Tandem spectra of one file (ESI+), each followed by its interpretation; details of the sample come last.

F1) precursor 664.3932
89.0602	999	C4H9O2+
227.1276	614	C12H19O4+
133.0875	588
125.0962	310	C8H13O+
87.0446	301	C4H7O2+
189.1122	277	C9H17O4+
215.1277	228	C11H19O4+
441.2484	202	C23H37O8+
177.1122	198	C8H17O4+
97.1016	197	C7H13+
What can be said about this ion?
Ion C32H58NO13+, likely [M+NH4]+ of C32H54O13; structure open. This scan alone may not settle the call. Observed at 4.7 min.

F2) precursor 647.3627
89.0602	999	C4H9O2+
227.1277	659	C12H19O4+
133.0874	615
125.0962	414	C8H13O+
189.1121	351	C9H17O4+
87.0446	301	C4H7O2+
215.1276	290	C11H19O4+
97.1016	237	C7H13+
133.1027	217
177.1121	184	C8H17O4+
What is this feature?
Ion formula probably C32H55O13+. Another ion of the same compound would help confirm this. Observed at 4.7 min.

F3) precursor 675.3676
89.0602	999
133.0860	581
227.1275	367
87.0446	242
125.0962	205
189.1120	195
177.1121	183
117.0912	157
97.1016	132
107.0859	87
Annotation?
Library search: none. Formula: undetermined. By mass alone: 117.0912 C6H13O2+, 107.0859 C8H11+, 97.1016 C7H13+, 89.0602 C4H9O2+, 87.0446 C4H7O2+. Commonly read as 89.0602 (polyethylene glycol unit), though other structures fit. Observed at 4.7 min.

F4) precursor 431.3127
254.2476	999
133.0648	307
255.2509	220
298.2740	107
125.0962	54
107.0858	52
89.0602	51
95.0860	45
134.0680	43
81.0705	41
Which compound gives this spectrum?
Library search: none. Formula: undetermined. By mass alone: 107.0858 C8H11+, 89.0602 C4H9O2+. Observed at 4.8 min.

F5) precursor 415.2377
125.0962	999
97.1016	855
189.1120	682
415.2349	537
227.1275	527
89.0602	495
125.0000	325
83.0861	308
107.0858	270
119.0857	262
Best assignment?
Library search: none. Formula: undetermined. By mass alone: 119.0857 C9H11+, 107.0858 C8H11+, 97.1016 C7H13+, 89.0602 C4H9O2+, 83.0861 C6H11+. Commonly read as 89.0602 (polyethylene glycol unit), though other structures fit. Observed at 4.8 min.

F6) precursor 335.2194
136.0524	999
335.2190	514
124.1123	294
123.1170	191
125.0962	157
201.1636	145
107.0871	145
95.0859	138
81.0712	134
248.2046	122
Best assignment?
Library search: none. Formula: undetermined. By mass alone: 124.1123 C8H14N+, 123.1170 C9H15+, 95.0859 C7H11+. Observed at 4.8 min.

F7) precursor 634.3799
89.0602	999	C4H9O2+
133.0860	553
227.1275	292	C12H19O4+
87.0446	289	C4H7O2+
189.1121	196	C9H17O4+
125.0962	194	C8H13O+
177.1122	180	C8H17O4+
97.1016	119	C7H13+
415.2318	103	C21H35O8+
101.0601	99	C5H9O2+
What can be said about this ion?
Ion C31H56NO12+, likely [M+NH4]+ of C31H52O12; structure open. This scan alone may not settle the call. Observed at 4.8 min.

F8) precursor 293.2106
277.2202	999
293.2100	993	C18H29O3+ (precursor)
95.0496	965	C6H7O+ (loss of C12H22O2)
151.1115	871	C10H15O+ (loss of C8H14O2)
81.0704	800	C6H9+
95.0860	696	C7H11+ (loss of C11H18O3)
107.0858	659	C8H11+ (loss of C10H18O3)
109.1015	642	C8H13+ (loss of C10H16O3)
93.0703	617	C7H9+
163.1116	605	C11H15O+ (loss of C7H14O2)
Best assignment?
Composition C18H29O3+; not identified further. Likely class: Fatty Acyls. Observed at 4.8 min.

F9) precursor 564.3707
89.0602	999	C4H9O2+
133.0860	590
177.1121	205	C8H17O4+
87.0446	194	C4H7O2+
125.0963	110	C8H13O+
564.3637	101
101.0602	75	C5H9O2+
97.1016	70	C7H13+
83.0861	69	C6H11+
107.0858	66	C8H11+
Which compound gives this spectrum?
Ion C28H54NO10+, likely [M+NH4]+ of C28H50O10; structure open. This scan alone may not settle the call. Observed at 4.8 min.

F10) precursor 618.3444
227.1275	999	C12H19O4+
89.0602	527	C4H9O2+
189.1120	500	C9H17O4+
413.2165	456	C21H33O8+
125.0962	405	C8H13O+
583.3107	383	C30H47O11+ (loss of H2O + NH3)
123.0806	367	C8H11O+
133.0859	306
97.1016	271	C7H13+
397.2216	267	C21H33O7+
Best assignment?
Ion formula probably C30H52NO12+. Another ion of the same compound would help confirm this. Observed at 4.8 min.

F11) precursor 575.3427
189.1119	999	C9H17O4+
125.0961	983	C8H13O+
227.1275	882	C12H19O4+
97.1015	628	C7H13+
387.2372	467	C20H35O7+ (loss of C9H16O4)
369.2267	386	C20H33O6+
415.2320	246	C21H35O8+ (loss of C8H16O3)
171.1013	231	C9H15O3+
245.1379	221	C12H21O5+
539.3208	194	C29H47O9+ (loss of 2 H2O)
Annotation?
Ion formula probably C29H51O11+. Observed at 4.8 min.

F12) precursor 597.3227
597.3240	999	C29H50NaO11+ (precursor)
409.2191	229	C20H34NaO7+ (loss of C9H16O4)
89.0602	210	C4H9O2+
211.0939	141	C9H16NaO4+
227.1274	124	C12H19O4+
133.0859	111
125.0961	97	C8H13O+
437.2137	90	C21H34NaO8+ (loss of C8H16O3)
97.1016	72	C7H13+
189.1120	67	C9H17O4+
Best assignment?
Ion formula probably C29H50NaO11+. Observed at 4.8 min.

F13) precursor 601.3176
227.1275	999	C12H19O4+
89.0602	836	C4H9O2+
125.0962	529	C8H13O+
189.1120	509	C9H17O4+
133.0859	491
123.0806	463	C8H11O+
413.2165	369	C21H33O8+ (loss of C9H16O4)
97.1016	334	C7H13+
397.2216	276	C21H33O7+
583.3101	251	C30H47O11+ (loss of H2O)
Which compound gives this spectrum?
Ion C30H49O12+, likely [M+H]+ of C30H48O12; structure open. This scan alone may not settle the call. Observed at 4.8 min.

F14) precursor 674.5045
89.0602	999	C4H9O2+
133.0860	566
117.0913	477	C6H13O2+
227.1275	437	C12H19O4+
87.0446	239	C4H7O2+
125.0962	196	C8H13O+
175.1329	190	C9H19O3+
189.1121	176	C9H17O4+
177.1122	172	C8H17O4+
97.1016	128	C7H13+
What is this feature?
Ion formula probably C33H72NO12+. Observed at 4.8 min.
Ranked candidates for C33H68O12 [M+NH4]+: CCCCCCCCCCCOCCOCCOCCOCCOCCOCCOCCOCCOCCOCCOCCO 0.14; none of these 0.86

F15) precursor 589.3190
89.0602	999	C4H9O2+
227.1275	668	C12H19O4+
133.0860	518
125.0962	379	C8H13O+
189.1120	346	C9H17O4+
97.1016	223	C7H13+
87.0446	200	C4H7O2+
83.0861	200	C6H11+
177.1121	181	C8H17O4+
245.1378	176	C12H21O5+
What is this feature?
Ion formula probably C29H49O12+. Observed at 4.8 min.

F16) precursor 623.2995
89.0602	999	C4H9O2+
623.3009	820	C30H48NaO12+ (precursor)
133.0860	553
87.0446	262	C4H7O2+
209.0783	201	C9H14NaO4+
227.1274	185	C12H19O4+
177.1121	168	C8H17O4+
125.0962	124	C8H13O+
435.1956	115
437.2129	110	C21H34NaO8+ (loss of C9H14O4)
Identity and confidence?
Ion formula probably C30H48NaO12+. Another ion of the same compound would help confirm this. Observed at 4.8 min.

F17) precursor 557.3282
89.0602	999	C4H9O2+
125.0962	929	C8H13O+
189.1120	883	C9H17O4+
227.1274	713	C12H19O4+
97.1016	591	C7H13+
133.0860	559
369.2267	281	C20H33O6+ (loss of C9H16O4)
107.0859	279	C8H11+
215.1275	271	C11H19O4+
83.0861	240	C6H11+
What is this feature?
Ion formula probably C29H49O10+. Another ion of the same compound would help confirm this. Observed at 4.8 min.

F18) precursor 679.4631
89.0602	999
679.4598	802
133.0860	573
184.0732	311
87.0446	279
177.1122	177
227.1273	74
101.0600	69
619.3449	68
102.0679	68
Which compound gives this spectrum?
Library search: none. Formula: undetermined. By mass alone: 101.0600 C5H9O2+, 89.0602 C4H9O2+, 87.0446 C4H7O2+. Commonly read as 89.0602 (polyethylene glycol unit), though other structures fit. Observed at 4.8 min.

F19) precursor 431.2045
133.0648	999	C9H9O+
119.0857	215	C9H11+
134.0681	112
135.0804	78	C9H11O+
107.0859	51	C8H11+
151.0753	50	C9H11O2+
129.0547	49	C6H9O3+
279.1223	40
105.0702	29
147.0650	26
Best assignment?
Ion formula probably C24H31O7+. Observed at 4.8 min.

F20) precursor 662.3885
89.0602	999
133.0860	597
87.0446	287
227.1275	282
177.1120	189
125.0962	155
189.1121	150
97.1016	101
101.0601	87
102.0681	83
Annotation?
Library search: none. Formula candidates: C36H56NO10+ (score 0.51, explains 90%). If C36H56NO10+: fragment formulas: 227.1275 C12H19O4+, 189.1121 C9H17O4+, 125.0962 C8H13O+, 101.0601 C5H9O2+, 97.1016 C7H13+, 87.0446 C4H7O2+. Observed at 4.9 min.

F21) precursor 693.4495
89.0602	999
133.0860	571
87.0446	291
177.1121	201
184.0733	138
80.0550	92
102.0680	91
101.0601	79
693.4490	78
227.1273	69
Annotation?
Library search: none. Formula candidates: C39H66O8P+ (score 0.45, explains 89%). By mass alone: 101.0601 C5H9O2+, 89.0602 C4H9O2+, 87.0446 C4H7O2+. Commonly read as 89.0602 (polyethylene glycol unit), though other structures fit. Observed at 4.9 min.

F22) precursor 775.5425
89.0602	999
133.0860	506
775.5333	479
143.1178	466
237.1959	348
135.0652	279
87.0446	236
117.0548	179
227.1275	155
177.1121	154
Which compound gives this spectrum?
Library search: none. Formula: undetermined. By mass alone: 117.0548 C5H9O3+, 89.0602 C4H9O2+, 87.0446 C4H7O2+. Commonly read as 89.0602 (polyethylene glycol unit), though other structures fit. Observed at 4.9 min.

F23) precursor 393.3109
393.3082	999	C21H42N2NaO3+ (precursor)
335.3028	502	C19H40N2NaO+ (loss of C2H2O2)
126.0527	472	C4H9NNaO2+
290.2452	374	C17H33NNaO+ (loss of C4H9NO2)
89.0602	310
125.0962	275	C8H13O+
95.0860	260	C7H11+
149.0232	242
107.0858	230	C8H11+
136.0523	222	C8H8O2+•
Best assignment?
[M+Na]+ of C21H42N2O3; a weak lead is Myristamidopropyl betaine, CCCCCCCCCCCCCC(=O)NCCC[N+](C)(C)CC(=O)[O-] or something close to it. Another ion of the same compound would help confirm this. Observed at 4.9 min.

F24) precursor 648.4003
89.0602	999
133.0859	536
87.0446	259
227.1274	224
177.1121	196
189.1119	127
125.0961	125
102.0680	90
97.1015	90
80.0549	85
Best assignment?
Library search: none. Formula: undetermined. By mass alone: 97.1015 C7H13+, 89.0602 C4H9O2+, 87.0446 C4H7O2+. Commonly read as 89.0602 (polyethylene glycol unit), though other structures fit. Observed at 4.9 min.

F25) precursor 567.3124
153.0909	999	C9H13O2+
89.0602	678	C4H9O2+
133.0859	435
125.0962	379	C8H13O+
227.1275	333	C12H19O4+
189.1120	328	C9H17O4+
97.1016	260	C7H13+
379.2110	258
567.3143	210	C28H48NaO10+ (precursor)
177.1120	136	C8H17O4+
What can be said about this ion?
Ion formula probably C28H48NaO10+. Another ion of the same compound would help confirm this. Observed at 4.9 min.

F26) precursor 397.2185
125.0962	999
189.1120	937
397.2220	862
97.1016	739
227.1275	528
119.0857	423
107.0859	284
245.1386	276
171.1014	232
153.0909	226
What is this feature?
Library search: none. Formula candidates: C19H34NaO7+ (score 0.09, explains 91%). By mass alone: 119.0857 C9H11+, 107.0859 C8H11+, 97.1016 C7H13+. Observed at 4.9 min.

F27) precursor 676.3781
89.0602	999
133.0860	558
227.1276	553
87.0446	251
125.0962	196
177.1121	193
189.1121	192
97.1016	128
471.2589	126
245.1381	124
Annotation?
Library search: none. Formula: undetermined. By mass alone: 125.0962 C8H13O+, 97.1016 C7H13+, 89.0602 C4H9O2+, 87.0446 C4H7O2+. Commonly read as 89.0602 (polyethylene glycol unit), though other structures fit. Observed at 4.9 min.

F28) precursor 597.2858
597.2871	999	C28H46NaO12+ (precursor)
89.0602	204	C4H9O2+
133.0860	117
87.0446	52	C4H7O2+
383.1671	52	C17H28NaO8+
177.1122	39	C8H17O4+
102.0680	24
80.0550	21
227.1272	19	C12H19O4+
101.0601	18	C5H9O2+
Annotation?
Ion C28H46NaO12+, likely [M+Na]+ of C28H46O12; structure open. Another ion of the same compound would help confirm this. Observed at 4.9 min.

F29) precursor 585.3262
125.0962	999	C8H13O+
189.1120	917	C9H17O4+
227.1275	845	C12H19O4+
97.1016	710	C7H13+
397.2216	546	C21H33O7+ (loss of C9H16O4)
153.0909	545	C9H13O2+
89.0602	323	C4H9O2+
171.1013	224	C9H15O3+
107.0858	220	C8H11+
83.0861	204	C6H11+
What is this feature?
Ion formula probably C30H49O11+. Observed at 4.9 min.

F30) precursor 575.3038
215.1276	999	C11H19O4+
429.2478	306	C22H37O8+ (loss of C6H10O4)
111.0443	252	C6H7O2+
129.0546	251	C6H9O3+
89.0602	222	C4H9O2+
227.1274	167	C12H19O4+
101.0600	145	C5H9O2+
147.0650	140	C6H11O4+
216.1310	140
133.0859	126
Identity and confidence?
Ion formula probably C28H47O12+. Another ion of the same compound would help confirm this. Observed at 4.9 min.

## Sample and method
Source given for the study: environmental samples
MS platform: Q Exactive
Preparation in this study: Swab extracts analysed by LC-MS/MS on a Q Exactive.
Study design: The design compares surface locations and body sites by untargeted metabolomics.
This injection: material: car surface swab; area: driver
Title: MS Human habitat Group 3
Repository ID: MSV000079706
